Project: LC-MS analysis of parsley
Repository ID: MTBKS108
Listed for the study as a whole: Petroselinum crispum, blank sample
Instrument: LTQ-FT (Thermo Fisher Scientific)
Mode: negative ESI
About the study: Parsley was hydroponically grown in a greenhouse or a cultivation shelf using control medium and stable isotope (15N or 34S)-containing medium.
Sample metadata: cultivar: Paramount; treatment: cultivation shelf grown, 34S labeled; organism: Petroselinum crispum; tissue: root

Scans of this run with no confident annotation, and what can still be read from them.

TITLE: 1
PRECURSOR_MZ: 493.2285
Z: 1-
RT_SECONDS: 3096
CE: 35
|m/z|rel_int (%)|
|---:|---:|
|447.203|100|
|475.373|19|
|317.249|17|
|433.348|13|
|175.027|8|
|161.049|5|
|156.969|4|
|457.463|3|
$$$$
Composition C22H37O12-; not identified further. This ion alone may not settle the call. Some main peaks are unassigned, so the spectrum may be mixed.

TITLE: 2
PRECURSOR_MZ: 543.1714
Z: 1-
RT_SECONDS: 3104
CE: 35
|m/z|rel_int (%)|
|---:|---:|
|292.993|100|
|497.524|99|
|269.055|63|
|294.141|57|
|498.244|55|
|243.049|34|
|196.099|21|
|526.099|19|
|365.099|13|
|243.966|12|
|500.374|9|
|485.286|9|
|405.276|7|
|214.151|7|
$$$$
Ion formula probably C24H31O14-. This scan alone may not settle the call. Some main peaks are unassigned, so the spectrum may be mixed.

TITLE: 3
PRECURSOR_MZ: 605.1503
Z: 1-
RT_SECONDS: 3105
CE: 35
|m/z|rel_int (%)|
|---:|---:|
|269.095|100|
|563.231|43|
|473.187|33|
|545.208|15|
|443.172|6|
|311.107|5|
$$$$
Ion formula probably C28H29O15-. This scan alone may not settle the call.

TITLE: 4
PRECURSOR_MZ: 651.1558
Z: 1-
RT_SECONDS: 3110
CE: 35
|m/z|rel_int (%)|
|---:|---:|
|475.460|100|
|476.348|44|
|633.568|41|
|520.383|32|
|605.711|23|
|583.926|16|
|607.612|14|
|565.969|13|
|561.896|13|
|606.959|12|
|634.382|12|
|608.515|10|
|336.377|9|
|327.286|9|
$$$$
Ion formula probably C29H31O17-. This ion alone may not settle the call. Some main peaks are unassigned, so the spectrum may be mixed.

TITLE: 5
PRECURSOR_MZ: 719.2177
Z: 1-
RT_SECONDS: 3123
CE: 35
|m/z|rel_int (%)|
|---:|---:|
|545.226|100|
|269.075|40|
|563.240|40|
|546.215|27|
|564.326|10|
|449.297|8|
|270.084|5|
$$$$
Ion formula probably C34H39O17-. This scan alone may not settle the call.

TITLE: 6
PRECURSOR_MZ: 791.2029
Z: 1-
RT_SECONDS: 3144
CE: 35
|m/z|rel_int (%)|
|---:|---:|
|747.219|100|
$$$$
Ion formula probably C36H39O20-. This scan alone may not settle the call.

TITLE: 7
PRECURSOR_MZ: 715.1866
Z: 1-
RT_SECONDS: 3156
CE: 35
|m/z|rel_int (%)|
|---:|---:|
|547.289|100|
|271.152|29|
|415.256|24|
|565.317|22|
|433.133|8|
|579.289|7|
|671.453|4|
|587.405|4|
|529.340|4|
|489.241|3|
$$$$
Ion formula probably C34H35O17-. This scan alone may not settle the call. Some main peaks are unassigned, so the spectrum may be mixed.

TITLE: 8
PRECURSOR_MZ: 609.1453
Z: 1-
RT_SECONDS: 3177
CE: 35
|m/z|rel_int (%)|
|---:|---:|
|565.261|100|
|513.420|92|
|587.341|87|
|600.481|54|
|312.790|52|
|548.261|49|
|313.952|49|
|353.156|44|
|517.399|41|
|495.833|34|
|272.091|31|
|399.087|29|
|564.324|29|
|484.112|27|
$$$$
Composition C27H29O16-; not identified further. Some main peaks are unassigned, so the spectrum may be mixed.

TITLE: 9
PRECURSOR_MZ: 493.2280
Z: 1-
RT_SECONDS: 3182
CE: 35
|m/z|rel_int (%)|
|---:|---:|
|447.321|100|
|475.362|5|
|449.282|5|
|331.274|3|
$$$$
Ion formula probably C22H37O12-. This scan alone may not settle the call. Some main peaks are unassigned, so the spectrum may be mixed.

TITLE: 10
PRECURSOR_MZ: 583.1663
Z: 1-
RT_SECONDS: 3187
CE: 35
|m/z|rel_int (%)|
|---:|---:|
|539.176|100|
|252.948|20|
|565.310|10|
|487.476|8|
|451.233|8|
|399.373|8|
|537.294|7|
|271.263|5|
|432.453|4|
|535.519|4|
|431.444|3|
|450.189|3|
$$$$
Ion formula probably C26H31O15-. Estimated probability 0.78.
Annotated peaks: 539.176 C25H31O13- loss of CO2

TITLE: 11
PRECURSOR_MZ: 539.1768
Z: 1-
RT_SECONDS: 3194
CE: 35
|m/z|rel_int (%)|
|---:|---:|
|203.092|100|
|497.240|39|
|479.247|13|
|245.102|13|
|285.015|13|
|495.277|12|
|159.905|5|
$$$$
Ion formula probably C25H31O13-. Estimated probability 0.66.
Annotated peaks: 203.092 C9H15O5-; 245.102 C11H17O6-

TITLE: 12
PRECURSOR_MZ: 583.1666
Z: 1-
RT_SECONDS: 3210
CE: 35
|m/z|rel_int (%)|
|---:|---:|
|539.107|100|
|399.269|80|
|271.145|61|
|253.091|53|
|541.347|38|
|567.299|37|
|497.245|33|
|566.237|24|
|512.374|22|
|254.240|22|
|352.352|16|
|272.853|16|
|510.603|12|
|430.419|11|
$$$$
Ion formula probably C26H31O15-. Some main peaks are unassigned, so the spectrum may be mixed.

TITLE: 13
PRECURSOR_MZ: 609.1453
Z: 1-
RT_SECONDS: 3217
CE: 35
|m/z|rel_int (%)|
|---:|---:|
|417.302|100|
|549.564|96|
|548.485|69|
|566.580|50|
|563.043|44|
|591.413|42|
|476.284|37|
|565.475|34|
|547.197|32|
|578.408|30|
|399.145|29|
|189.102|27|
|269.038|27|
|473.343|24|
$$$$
Composition C27H29O16-; not identified further. Some main peaks are unassigned, so the spectrum may be mixed.

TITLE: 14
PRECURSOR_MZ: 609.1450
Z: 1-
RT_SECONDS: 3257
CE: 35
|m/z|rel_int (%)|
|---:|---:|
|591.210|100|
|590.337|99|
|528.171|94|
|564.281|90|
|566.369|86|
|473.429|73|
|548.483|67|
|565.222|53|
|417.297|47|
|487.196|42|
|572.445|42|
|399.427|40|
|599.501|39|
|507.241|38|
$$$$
Ion formula probably C27H29O16-. Some main peaks are unassigned, so the spectrum may be mixed.

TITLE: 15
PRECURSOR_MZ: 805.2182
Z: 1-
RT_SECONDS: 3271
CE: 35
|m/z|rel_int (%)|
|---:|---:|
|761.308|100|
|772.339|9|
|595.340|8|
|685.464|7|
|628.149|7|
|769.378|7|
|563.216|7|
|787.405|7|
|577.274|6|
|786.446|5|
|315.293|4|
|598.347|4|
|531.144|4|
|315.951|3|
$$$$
Ion formula probably C37H41O20-. This scan alone may not settle the call. Some main peaks are unassigned, so the spectrum may be mixed.

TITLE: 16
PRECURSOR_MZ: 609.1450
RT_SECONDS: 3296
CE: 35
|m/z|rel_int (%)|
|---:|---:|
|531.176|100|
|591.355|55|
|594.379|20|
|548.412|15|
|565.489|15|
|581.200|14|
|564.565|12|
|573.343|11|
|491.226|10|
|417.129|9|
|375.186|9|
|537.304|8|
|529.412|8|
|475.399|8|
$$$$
Ion formula probably C27H29O16-. This scan alone may not settle the call. Some main peaks are unassigned, so the spectrum may be mixed.

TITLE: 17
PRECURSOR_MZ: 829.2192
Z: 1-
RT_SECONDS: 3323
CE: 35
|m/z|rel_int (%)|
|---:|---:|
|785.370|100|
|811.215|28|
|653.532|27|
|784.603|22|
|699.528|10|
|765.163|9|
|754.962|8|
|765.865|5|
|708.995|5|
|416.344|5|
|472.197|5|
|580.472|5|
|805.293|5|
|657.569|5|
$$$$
Ion formula probably C39H41O20-. Some main peaks are unassigned, so the spectrum may be mixed.

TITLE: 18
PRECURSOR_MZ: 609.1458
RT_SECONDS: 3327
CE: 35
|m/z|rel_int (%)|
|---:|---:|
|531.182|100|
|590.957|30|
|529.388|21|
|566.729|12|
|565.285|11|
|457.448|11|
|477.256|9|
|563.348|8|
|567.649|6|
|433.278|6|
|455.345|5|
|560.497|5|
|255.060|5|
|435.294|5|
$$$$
Ion formula probably C27H29O16-. Some main peaks are unassigned, so the spectrum may be mixed. The spectrum may be mixed.

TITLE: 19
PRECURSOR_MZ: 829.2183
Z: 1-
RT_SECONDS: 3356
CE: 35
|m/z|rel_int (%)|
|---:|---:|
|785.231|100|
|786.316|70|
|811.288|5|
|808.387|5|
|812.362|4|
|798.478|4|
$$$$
Ion formula probably C39H41O20-. Estimated probability 0.61.
Annotated peaks: 785.231 C38H41O18- loss of CO2

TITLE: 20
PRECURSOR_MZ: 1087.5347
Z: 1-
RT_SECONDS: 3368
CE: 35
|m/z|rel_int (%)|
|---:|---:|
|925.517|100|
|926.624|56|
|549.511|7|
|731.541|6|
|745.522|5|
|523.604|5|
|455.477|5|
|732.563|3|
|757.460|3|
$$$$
Ion formula probably C53H83O23-. This ion alone may not settle the call. Estimated probability 0.71.
Annotated peaks: 925.517 C48H77O17-

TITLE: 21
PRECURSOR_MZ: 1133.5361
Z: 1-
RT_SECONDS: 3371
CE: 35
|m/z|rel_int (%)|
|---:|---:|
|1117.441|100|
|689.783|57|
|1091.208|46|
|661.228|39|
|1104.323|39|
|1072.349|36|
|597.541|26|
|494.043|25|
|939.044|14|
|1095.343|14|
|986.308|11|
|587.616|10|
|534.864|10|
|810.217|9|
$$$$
Composition C54H85O25-; not identified further. This ion alone may not settle the call. Some main peaks are unassigned, so the spectrum may be mixed.

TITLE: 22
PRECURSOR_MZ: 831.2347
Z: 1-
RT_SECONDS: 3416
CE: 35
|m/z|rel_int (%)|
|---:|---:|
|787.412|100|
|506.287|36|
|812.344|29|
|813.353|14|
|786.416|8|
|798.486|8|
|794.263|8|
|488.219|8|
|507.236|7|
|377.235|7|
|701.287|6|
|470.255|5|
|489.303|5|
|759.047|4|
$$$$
Ion formula probably C39H43O20-. This scan alone may not settle the call. Some main peaks are unassigned, so the spectrum may be mixed.

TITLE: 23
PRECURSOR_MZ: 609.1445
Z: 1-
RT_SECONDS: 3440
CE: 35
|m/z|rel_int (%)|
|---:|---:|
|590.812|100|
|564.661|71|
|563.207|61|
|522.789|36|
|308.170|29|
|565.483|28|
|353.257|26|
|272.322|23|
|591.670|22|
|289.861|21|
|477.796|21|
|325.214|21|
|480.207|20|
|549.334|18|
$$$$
Ion formula probably C27H29O16-. Some main peaks are unassigned, so the spectrum may be mixed.

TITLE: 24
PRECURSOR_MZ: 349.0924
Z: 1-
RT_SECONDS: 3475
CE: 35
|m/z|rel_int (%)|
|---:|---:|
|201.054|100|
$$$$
Ion formula probably C17H17O8-. This scan alone may not settle the call.

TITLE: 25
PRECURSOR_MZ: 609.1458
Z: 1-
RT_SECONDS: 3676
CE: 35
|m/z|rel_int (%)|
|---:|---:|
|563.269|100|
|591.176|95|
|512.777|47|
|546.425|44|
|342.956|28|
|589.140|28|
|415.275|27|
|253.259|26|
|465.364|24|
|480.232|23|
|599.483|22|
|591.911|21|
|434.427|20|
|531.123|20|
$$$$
Ion formula probably C27H29O16-. Some main peaks are unassigned, so the spectrum may be mixed.

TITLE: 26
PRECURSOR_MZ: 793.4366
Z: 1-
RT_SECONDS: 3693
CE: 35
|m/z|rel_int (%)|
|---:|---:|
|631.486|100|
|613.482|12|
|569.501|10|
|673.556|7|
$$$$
Composition C42H65O14-; not identified further. This scan alone may not settle the call. Some main peaks are unassigned, so the spectrum may be mixed.

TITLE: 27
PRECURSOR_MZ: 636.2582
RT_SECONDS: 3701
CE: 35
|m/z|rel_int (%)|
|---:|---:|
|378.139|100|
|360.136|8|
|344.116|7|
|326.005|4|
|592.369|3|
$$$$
Ion formula probably C33H39ClN5O6-. Estimated probability 0.65.
Annotated peaks: 378.139 C22H21ClN3O-
Chance of each structure for C32H38ClN5O4 [M+HCOO]-: CC(C)Oc1ccc(C(=O)NC(CNC(=O)CN(C)C)Cc2ccc(-c3cn4cccc(C(C)O)c4n3)cc2)cc1Cl: 0.46; none of these: 0.54

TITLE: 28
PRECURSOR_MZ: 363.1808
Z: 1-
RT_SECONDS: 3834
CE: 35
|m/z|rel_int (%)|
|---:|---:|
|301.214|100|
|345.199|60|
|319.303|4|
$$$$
Composition C20H27O6-; not identified further. This scan alone may not settle the call. Some main peaks are unassigned, so the spectrum may be mixed.

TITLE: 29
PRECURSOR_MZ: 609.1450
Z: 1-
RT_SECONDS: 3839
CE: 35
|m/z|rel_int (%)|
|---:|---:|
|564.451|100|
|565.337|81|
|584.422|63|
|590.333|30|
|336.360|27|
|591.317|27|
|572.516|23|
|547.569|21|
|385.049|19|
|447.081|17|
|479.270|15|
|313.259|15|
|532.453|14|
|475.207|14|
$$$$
Ion formula probably C27H29O16-. Some main peaks are unassigned, so the spectrum may be mixed.
